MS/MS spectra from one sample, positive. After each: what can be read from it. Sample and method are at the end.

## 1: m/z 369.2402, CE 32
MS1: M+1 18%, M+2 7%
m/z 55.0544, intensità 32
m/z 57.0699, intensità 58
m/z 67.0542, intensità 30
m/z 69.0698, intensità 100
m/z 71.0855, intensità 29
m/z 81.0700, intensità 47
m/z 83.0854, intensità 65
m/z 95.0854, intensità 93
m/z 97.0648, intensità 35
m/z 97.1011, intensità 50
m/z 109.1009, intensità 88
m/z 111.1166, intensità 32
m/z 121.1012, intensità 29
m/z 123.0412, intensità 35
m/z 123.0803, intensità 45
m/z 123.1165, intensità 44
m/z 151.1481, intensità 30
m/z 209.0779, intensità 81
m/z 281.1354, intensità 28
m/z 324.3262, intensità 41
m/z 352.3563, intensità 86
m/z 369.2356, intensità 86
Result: Probably MG 16:0, C19H38O4, as [M+K]+. This ion alone may not settle the call. RT 391 s.
Fragment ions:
  369.2356: precursor
  151.1481: C11H19+
  111.1166: C8H15+
  109.1009: C8H13+
  97.1011: C7H13+
  97.0648: C6H9O+
  95.0854: C7H11+
  83.0854: C6H11+
  81.0700: C6H9+
  71.0855: C5H11+
  69.0698: C5H9+
  67.0542: C5H7+
  57.0699: C4H9+
  55.0544: C4H7+

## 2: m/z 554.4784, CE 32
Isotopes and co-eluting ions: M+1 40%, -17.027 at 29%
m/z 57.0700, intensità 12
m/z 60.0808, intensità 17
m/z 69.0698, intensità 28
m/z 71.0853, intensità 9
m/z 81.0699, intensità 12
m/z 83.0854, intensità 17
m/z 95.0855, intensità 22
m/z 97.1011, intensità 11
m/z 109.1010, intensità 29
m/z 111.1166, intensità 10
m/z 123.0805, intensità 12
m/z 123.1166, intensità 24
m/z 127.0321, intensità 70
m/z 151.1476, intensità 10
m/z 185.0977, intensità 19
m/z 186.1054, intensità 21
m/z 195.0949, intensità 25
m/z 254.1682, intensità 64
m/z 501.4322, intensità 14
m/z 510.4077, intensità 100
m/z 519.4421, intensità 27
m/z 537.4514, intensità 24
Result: Ion C33H64NO5+, likely [M+NH4]+ of C33H60O5; structure open. RT 393 s.

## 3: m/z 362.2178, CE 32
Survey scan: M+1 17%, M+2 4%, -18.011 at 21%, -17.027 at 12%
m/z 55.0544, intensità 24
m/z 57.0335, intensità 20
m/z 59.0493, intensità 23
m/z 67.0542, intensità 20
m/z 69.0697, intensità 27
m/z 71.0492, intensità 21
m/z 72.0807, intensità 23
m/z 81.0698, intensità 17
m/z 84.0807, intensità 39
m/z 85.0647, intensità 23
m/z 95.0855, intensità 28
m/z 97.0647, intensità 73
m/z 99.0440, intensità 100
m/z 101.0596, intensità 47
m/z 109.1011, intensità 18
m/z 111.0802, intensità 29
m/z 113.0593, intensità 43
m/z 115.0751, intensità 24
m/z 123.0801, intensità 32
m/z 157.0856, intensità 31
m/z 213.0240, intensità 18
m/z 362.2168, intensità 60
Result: The ion is C17H32NO7+. This scan alone may not settle the call. RT 397 s.
Fragment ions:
  362.2168: precursor
  157.0856: C8H13O3+
  115.0751: C6H11O2+
  113.0593: C6H9O2+
  111.0802: C7H11O+
  109.1011: C8H13+
  101.0596: C5H9O2+
  99.0440: C5H7O2+
  97.0647: C6H9O+
  95.0855: C7H11+
  85.0647: C5H9O+
  81.0698: C6H9+
  71.0492: C4H7O+
  69.0697: C5H9+
  67.0542: C5H7+
  59.0493: C3H7O+
  57.0335: C3H5O+
  55.0544: C4H7+

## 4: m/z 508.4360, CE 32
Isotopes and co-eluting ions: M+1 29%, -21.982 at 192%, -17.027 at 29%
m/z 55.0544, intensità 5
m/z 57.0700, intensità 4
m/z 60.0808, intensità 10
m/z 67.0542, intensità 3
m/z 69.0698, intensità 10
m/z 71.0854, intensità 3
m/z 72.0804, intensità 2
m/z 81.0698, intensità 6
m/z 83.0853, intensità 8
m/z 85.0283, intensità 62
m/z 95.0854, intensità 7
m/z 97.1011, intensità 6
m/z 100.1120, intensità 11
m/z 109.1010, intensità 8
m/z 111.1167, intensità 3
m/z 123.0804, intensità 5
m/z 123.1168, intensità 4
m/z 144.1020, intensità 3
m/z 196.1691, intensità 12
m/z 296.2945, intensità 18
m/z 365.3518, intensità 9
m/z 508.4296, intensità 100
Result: By mass alone: 144.1020 C7H14NO2+, 109.1010 C8H13+, 100.1120 C6H14N+, 97.1011 C7H13+, 95.0854 C7H11+, 85.0283 C4H5O2+, 83.0853 C6H11+, 81.0698 C6H9+, 69.0698 C5H9+, 67.0542 C5H7+, 60.0808 C3H10N+, 57.0700 C4H9+, 55.0544 C4H7+. RT 416 s.

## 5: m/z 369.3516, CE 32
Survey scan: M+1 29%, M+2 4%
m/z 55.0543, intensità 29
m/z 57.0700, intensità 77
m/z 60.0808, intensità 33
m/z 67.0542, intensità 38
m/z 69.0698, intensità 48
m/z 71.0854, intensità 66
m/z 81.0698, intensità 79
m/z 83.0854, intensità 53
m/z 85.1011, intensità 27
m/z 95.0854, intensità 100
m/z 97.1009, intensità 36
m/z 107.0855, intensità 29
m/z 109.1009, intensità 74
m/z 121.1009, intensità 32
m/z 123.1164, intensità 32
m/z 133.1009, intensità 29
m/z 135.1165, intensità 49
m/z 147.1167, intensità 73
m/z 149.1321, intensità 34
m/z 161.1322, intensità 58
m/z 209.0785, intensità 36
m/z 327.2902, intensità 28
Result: By mass alone: 161.1322 C12H17+, 149.1321 C11H17+, 147.1167 C11H15+, 135.1165 C10H15+, 133.1009 C10H13+, 109.1009 C8H13+, 107.0855 C8H11+, 97.1009 C7H13+, 95.0854 C7H11+, 85.1011 C6H13+, 83.0854 C6H11+, 81.0698 C6H9+, 71.0854 C5H11+, 69.0698 C5H9+, 67.0542 C5H7+, 60.0808 C3H10N+, 57.0700 C4H9+, 55.0543 C4H7+. RT 428 s.

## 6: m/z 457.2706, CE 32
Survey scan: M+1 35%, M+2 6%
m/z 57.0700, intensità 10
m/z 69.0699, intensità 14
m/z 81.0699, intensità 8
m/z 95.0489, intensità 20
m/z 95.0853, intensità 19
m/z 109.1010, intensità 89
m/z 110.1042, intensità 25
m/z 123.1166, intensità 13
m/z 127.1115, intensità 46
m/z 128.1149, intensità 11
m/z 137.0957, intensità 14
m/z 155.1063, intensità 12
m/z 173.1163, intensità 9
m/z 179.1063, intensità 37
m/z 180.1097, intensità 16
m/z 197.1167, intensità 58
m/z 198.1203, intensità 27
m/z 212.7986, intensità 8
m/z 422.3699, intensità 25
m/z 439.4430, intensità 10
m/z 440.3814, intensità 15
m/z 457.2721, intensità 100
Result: Tentatively Diisononyl phthalate, CC(C)CCCCCCOC(=O)c1ccccc1C(=O)OCCCCCCC(C)C or a related isomer (C26H42O4, [M+K]+). Likely class: Benzene and substituted derivatives. This ion alone may not settle the call. RT 450 s.
Fragment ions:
  457.2721: precursor
  197.1167: C11H17O3+
  179.1063: C11H15O2+
  173.1163: C9H17O3+
  155.1063: C9H15O2+
  137.0957: C9H13O+
  127.1115: C8H15O+
  109.1010: C8H13+
  95.0853: C7H11+
  95.0489: C6H7O+
  81.0699: C6H9+
  69.0699: C5H9+
  57.0700: C4H9+

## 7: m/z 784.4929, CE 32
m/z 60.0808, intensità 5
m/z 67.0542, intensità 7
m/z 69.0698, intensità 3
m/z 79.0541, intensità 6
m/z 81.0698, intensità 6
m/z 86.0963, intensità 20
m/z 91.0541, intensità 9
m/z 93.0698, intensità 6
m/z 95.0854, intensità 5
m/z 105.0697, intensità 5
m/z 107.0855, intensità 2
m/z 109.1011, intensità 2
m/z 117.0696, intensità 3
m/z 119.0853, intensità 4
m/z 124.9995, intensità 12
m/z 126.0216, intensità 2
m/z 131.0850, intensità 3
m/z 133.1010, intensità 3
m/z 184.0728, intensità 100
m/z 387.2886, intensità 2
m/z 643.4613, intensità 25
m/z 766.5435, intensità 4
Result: Ion formula probably C43H72NNaO8P+. This ion alone may not settle the call. The spectrum may be mixed. RT 459 s.
Fragment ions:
  119.0853: C9H11+
  105.0697: C8H9+
  95.0854: C7H11+
  93.0698: C7H9+
  91.0541: C7H7+
  86.0963: C5H12N+
  81.0698: C6H9+
  79.0541: C6H7+
  67.0542: C5H7+
  60.0808: C3H10N+

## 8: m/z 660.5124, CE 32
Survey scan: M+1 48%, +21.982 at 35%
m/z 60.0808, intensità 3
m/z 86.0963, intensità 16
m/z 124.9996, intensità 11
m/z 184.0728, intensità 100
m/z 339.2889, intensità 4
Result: By mass alone: 86.0963 C5H12N+. Formula candidates: C40H71NO4P+ (100% of fragment height). RT 463 s.

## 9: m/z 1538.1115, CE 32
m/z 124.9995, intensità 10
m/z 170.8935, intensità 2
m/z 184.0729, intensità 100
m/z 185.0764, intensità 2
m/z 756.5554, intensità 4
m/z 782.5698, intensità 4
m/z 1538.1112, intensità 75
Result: Tentatively the lipid PC 34:2 (C42H80NO8P, [2M+Na]+). This ion alone may not settle the call. RT 496 s.

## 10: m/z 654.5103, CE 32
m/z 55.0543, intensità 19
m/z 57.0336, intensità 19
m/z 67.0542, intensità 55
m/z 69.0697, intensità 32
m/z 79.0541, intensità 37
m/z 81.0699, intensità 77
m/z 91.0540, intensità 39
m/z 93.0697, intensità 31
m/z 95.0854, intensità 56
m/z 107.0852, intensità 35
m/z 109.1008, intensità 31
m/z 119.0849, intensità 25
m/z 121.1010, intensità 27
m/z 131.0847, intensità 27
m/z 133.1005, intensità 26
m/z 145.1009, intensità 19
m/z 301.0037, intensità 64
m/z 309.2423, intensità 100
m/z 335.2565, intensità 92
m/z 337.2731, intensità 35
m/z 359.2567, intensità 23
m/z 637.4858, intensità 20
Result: Ion C41H68NO5+, likely [M+NH4]+ of C41H64O5; structure open. Likely class: Glycerolipids. This scan alone may not settle the call. RT 496 s.
Fragment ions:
  359.2567: C23H35O3+
  337.2731: C21H37O3+
  335.2565: C21H35O3+
  309.2423: C19H33O3+
  145.1009: C11H13+
  133.1005: C10H13+
  131.0847: C10H11+
  119.0849: C9H11+
  109.1008: C8H13+
  107.0852: C8H11+
  95.0854: C7H11+
  93.0697: C7H9+
  91.0540: C7H7+
  81.0699: C6H9+
  79.0541: C6H7+
  69.0697: C5H9+
  67.0542: C5H7+
  57.0336: C3H5O+
  55.0543: C4H7+

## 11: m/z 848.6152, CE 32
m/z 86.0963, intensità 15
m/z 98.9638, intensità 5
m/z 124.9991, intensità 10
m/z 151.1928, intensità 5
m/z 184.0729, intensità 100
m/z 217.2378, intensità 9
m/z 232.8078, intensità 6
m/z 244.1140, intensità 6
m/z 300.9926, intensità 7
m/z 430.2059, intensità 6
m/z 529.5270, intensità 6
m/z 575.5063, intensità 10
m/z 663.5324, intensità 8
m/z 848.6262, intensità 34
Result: Ion formula probably C49H87NO8P+. RT 497 s.
Fragment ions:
  184.0729: C5H15NO4P+
  124.9991: C2H6O4P+
  86.0963: C5H12N+

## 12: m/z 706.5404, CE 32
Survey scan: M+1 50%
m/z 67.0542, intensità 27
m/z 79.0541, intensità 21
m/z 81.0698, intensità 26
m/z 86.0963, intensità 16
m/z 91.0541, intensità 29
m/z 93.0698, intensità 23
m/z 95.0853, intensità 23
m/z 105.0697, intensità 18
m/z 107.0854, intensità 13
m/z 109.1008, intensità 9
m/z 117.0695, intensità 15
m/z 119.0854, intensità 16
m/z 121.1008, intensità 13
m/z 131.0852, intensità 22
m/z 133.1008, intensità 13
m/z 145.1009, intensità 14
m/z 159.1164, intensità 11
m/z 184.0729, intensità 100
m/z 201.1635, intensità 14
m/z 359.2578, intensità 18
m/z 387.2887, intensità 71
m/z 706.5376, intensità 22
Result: Formula candidates: C38H77NO8P+ (100% of fragment height); C45H72NO5+ (100% of fragment height). The first would be C38H76NO8P as [M+H]+. If C38H77NO8P+: peaks explained: 387.2887 C25H39O3+, 359.2578 C23H35O3+, 201.1635 C15H21+, 184.0729 C5H15NO4P+, 159.1164 C12H15+, 145.1009 C11H13+, 133.1008 C10H13+, 131.0852 C10H11+, 119.0854 C9H11+, 117.0695 C9H9+, 109.1008 C8H13+, 107.0854 C8H11+, 105.0697 C8H9+, 95.0853 C7H11+, 93.0698 C7H9+, 91.0541 C7H7+, 86.0963 C5H12N+, 81.0698 C6H9+, 79.0541 C6H7+, 67.0542 C5H7+. RT 501 s.

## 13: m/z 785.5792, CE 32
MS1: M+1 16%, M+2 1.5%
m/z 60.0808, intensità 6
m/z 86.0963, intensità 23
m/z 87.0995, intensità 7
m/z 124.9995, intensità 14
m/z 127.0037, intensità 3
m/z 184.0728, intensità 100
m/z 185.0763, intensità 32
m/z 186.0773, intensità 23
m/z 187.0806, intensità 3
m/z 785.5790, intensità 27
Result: By mass alone: 86.0963 C5H12N+, 60.0808 C3H10N+. RT 504 s.

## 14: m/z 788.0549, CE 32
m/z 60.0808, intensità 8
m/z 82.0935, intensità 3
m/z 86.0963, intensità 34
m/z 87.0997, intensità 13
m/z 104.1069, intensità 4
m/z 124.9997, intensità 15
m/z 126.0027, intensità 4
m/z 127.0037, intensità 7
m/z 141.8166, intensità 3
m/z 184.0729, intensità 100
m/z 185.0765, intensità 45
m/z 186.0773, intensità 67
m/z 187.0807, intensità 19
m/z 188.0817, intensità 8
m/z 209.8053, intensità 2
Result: By mass alone: 86.0963 C5H12N+, 60.0808 C3H10N+. RT 504 s.

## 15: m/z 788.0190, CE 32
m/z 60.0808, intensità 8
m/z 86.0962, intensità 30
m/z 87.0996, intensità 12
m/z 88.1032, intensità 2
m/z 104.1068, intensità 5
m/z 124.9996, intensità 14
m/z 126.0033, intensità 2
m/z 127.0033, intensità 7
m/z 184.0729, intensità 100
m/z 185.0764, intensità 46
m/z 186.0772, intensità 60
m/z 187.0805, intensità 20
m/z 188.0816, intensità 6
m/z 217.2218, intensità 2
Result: By mass alone: 127.0033 C5H3O4+, 104.1068 C5H14NO+, 86.0962 C5H12N+, 60.0808 C3H10N+. RT 505 s.

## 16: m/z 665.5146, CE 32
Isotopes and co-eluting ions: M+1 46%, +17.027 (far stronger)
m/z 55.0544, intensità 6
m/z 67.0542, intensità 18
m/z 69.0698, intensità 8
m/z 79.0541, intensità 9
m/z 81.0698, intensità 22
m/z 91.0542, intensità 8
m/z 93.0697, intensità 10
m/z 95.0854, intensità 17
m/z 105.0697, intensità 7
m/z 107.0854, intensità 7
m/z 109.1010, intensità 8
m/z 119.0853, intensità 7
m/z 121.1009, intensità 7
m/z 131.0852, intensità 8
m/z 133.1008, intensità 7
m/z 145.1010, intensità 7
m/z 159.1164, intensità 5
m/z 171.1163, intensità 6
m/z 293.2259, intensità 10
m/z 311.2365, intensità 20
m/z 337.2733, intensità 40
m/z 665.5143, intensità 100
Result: Ion C43H69O5+, likely [M+H]+ of C43H68O5; structure open. Likely class: Glycerolipids. RT 512 s.
Fragment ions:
  665.5143: precursor
  337.2733: C21H37O3+
  311.2365: C22H31O+
  293.2259: C22H29+
  171.1163: C13H15+
  159.1164: C12H15+
  145.1010: C11H13+
  133.1008: C10H13+
  131.0852: C10H11+
  119.0853: C9H11+
  109.1010: C8H13+
  107.0854: C8H11+
  105.0697: C8H9+
  95.0854: C7H11+
  93.0697: C7H9+
  91.0542: C7H7+
  81.0698: C6H9+
  79.0541: C6H7+
  69.0698: C5H9+
  67.0542: C5H7+
  55.0544: C4H7+

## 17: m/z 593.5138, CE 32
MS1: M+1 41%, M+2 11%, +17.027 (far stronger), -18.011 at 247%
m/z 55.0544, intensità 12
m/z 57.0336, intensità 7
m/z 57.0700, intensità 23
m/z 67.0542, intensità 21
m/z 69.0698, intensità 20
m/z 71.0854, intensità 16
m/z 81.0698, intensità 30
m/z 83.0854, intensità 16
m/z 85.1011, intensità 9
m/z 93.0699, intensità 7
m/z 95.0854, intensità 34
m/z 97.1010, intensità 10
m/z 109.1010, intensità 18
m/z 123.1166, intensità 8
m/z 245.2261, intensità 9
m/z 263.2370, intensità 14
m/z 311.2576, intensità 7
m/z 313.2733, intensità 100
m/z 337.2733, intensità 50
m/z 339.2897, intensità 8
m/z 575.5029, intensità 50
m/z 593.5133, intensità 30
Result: Ion C37H69O5+, likely [M+H]+ of C37H68O5; structure open. Likely class: Glycerolipids. RT 537 s.
Fragment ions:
  593.5133: precursor
  575.5029: C37H67O4+ loss of H2O
  339.2897: C21H39O3+
  337.2733: C21H37O3+
  313.2733: C19H37O3+
  311.2576: C19H35O3+
  263.2370: C18H31O+
  245.2261: C18H29+
  109.1010: C8H13+
  97.1010: C7H13+
  95.0854: C7H11+
  93.0699: C7H9+
  85.1011: C6H13+
  83.0854: C6H11+
  81.0698: C6H9+
  71.0854: C5H11+
  69.0698: C5H9+
  67.0542: C5H7+
  57.0700: C4H9+
  57.0336: C3H5O+
  55.0544: C4H7+

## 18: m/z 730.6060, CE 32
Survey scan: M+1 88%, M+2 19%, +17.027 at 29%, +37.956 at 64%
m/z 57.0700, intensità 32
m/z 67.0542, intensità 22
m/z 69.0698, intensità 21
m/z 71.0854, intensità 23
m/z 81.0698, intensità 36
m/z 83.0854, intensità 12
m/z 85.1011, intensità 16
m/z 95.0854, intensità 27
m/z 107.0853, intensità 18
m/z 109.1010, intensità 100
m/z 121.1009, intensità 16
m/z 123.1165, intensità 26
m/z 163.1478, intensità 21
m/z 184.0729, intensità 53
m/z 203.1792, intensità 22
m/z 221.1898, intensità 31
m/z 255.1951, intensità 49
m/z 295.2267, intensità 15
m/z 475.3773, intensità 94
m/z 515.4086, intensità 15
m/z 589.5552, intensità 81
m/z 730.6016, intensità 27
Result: By mass alone: 163.1478 C12H19+, 109.1010 C8H13+, 107.0853 C8H11+, 95.0854 C7H11+, 85.1011 C6H13+, 83.0854 C6H11+, 81.0698 C6H9+, 71.0854 C5H11+, 69.0698 C5H9+, 67.0542 C5H7+, 57.0700 C4H9+. RT 541 s.

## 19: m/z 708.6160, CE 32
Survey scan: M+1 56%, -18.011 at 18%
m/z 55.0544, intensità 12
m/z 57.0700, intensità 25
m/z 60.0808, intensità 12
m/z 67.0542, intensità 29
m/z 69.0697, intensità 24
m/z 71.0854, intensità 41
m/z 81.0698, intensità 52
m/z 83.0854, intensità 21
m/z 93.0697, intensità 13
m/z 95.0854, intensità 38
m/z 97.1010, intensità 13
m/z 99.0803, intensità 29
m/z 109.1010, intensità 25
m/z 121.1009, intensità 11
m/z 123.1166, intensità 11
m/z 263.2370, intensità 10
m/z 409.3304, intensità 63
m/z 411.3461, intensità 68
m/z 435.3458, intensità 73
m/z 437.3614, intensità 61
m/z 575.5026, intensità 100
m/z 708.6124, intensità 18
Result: Ion formula probably C43H82NO6+. Likely class: Glycerolipids. RT 563 s.
Fragment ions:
  708.6124: precursor
  575.5026: C37H67O4+
  437.3614: C27H49O4+
  435.3458: C27H47O4+
  411.3461: C25H47O4+
  409.3304: C25H45O4+
  263.2370: C18H31O+
  109.1010: C8H13+
  99.0803: C6H11O+
  97.1010: C7H13+
  95.0854: C7H11+
  93.0697: C7H9+
  83.0854: C6H11+
  81.0698: C6H9+
  71.0854: C5H11+
  69.0697: C5H9+
  67.0542: C5H7+
  57.0700: C4H9+
  55.0544: C4H7+

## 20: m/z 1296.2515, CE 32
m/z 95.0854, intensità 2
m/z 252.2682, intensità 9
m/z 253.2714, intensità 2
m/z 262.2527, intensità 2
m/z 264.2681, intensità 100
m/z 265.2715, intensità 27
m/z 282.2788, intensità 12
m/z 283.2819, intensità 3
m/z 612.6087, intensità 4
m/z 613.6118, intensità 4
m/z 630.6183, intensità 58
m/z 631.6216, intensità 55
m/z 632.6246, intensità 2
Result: The ion is C84H163N2O6+. Much of the strong signal is not assigned to this ion. RT 564 s.

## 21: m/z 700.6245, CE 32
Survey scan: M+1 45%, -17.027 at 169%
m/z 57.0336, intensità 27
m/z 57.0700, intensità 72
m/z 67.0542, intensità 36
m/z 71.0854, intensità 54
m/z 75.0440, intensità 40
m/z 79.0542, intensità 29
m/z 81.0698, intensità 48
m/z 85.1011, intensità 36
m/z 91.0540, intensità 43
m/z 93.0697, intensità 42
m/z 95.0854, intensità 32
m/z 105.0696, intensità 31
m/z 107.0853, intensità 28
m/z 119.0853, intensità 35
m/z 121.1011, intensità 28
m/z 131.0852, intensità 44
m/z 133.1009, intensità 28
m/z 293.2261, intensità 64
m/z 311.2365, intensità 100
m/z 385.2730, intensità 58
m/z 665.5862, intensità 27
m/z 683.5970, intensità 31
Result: Ion formula probably C43H83NNaO4+. This ion alone may not settle the call. RT 566 s.
Fragment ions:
  683.5970: C43H80NaO4+ loss of NH3
  311.2365: C22H31O+
  293.2261: C22H29+
  133.1009: C10H13+
  131.0852: C10H11+
  119.0853: C9H11+
  107.0853: C8H11+
  105.0696: C8H9+
  95.0854: C7H11+
  93.0697: C7H9+
  91.0540: C7H7+
  85.1011: C6H13+
  81.0698: C6H9+
  79.0542: C6H7+
  75.0440: C3H7O2+
  71.0854: C5H11+
  67.0542: C5H7+
  57.0700: C4H9+
  57.0336: C3H5O+

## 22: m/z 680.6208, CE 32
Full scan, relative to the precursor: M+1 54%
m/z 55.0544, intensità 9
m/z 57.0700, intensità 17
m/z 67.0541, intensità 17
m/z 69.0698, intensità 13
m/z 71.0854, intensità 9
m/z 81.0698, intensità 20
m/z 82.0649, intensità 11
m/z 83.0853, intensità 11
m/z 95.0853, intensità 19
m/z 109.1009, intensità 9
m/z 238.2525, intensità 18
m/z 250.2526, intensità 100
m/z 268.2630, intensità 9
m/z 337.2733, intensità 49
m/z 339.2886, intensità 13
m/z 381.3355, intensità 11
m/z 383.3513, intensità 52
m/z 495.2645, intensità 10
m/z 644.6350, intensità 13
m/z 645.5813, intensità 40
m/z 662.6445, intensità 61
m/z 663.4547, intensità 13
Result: Ion formula probably C42H82NO5+. Likely class: Glycerolipids. RT 569 s.
Fragment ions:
  645.5813: C42H77O4+ loss of H2O + NH3
  383.3513: C24H47O3+
  381.3355: C24H45O3+
  339.2886: C21H39O3+
  337.2733: C21H37O3+
  268.2630: C17H34NO+
  250.2526: C17H32N+
  238.2525: C16H32N+
  109.1009: C8H13+
  95.0853: C7H11+
  83.0853: C6H11+
  81.0698: C6H9+
  71.0854: C5H11+
  69.0698: C5H9+
  67.0541: C5H7+
  57.0700: C4H9+
  55.0544: C4H7+

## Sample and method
Source: Mus musculus
Acquired on: Thermo Q Exactive HF hybrid Orbitrap
Run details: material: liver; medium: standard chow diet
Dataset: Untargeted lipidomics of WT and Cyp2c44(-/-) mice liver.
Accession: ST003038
